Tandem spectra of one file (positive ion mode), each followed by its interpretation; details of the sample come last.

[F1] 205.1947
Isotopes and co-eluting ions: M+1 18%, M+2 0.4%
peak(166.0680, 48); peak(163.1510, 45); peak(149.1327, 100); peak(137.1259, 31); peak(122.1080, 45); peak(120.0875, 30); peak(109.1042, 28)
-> Composition C15H25+; not identified further. Some main peaks are unassigned, so the spectrum may be mixed. Elutes at 126 s. Energy setting: 20.

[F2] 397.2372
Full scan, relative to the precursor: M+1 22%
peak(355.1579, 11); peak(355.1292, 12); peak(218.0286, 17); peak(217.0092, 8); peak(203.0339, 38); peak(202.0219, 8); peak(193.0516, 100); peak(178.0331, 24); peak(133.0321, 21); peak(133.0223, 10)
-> Best ion formula, uncertain: C25H33O4+. A better scan would help confirm this. Estimated probability 0.72. Elutes at 126 s. Energy setting: 20.
Assigned peaks: 193.0516 = C10H9O4+; 203.0339 = C11H7O4+
Ranked candidates for C25H32O4 [M+H]+: COc1cc2oc(=O)ccc2cc1OCC=C(C)CCC=C(C)CCC=C(C)C, p=0.25; COc1cc2ccc(=O)oc2cc1OCC=C(C)CCC=C(C)CCC=C(C)C, p=0.13; none of these, p=0.62

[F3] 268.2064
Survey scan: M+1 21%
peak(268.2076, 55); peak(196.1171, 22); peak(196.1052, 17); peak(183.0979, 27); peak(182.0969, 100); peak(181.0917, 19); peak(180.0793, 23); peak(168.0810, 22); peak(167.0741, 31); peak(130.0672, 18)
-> Best ion formula, uncertain: C19H26N+. A better scan would help confirm this. Elutes at 126 s. Energy setting: 20.

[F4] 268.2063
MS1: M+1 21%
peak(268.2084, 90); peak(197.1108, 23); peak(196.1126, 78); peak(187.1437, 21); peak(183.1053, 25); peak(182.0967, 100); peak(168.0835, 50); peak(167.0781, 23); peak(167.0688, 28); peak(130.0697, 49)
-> Best ion formula, uncertain: C19H26N+. Some main peaks are unassigned, so the spectrum may be mixed. Elutes at 128 s. Energy setting: 20.

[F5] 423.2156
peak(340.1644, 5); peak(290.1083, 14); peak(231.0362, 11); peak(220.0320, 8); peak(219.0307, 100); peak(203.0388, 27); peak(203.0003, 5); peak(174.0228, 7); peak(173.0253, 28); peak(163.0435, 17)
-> Candidate ion formulas, none certain: C18H35N2O7S+ 0.13. Elutes at 134 s. Energy setting: 20.

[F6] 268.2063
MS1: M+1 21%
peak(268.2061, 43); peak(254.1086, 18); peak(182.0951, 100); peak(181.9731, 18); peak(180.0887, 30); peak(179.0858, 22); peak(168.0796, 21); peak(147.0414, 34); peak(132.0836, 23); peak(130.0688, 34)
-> Best ion formula, uncertain: C19H26N+. A better scan would help confirm this. Some main peaks are unassigned, so the spectrum may be mixed. Elutes at 129 s. Energy setting: 20.

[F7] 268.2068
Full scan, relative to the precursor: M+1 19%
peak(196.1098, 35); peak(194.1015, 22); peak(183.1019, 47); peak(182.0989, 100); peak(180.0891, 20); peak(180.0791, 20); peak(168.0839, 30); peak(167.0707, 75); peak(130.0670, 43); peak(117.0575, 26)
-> Best ion formula, uncertain: C19H26N+. A better scan would help confirm this. Some main peaks are unassigned, so the spectrum may be mixed. Elutes at 127 s. Energy setting: 20.

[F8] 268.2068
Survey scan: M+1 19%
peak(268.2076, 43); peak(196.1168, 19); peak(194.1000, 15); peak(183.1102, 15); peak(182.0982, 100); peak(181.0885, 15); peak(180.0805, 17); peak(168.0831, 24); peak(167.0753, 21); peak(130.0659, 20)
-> Best ion formula, uncertain: C19H26N+. A better scan would help confirm this. Estimated probability 0.80. Elutes at 127 s. Energy setting: 20.
Assigned peaks: 130.0659 = C9H8N+; 168.0831 = C12H10N+; 182.0982 = C13H12N+ loss of C6H14; 268.2076 = C19H26N+ precursor

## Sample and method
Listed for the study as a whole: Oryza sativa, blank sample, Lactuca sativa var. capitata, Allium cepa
MS platform: Waters Xevo G2 Q-Tof
This injection: organism: Glehnia littoralis; tissue: flower bud, flower
Dataset: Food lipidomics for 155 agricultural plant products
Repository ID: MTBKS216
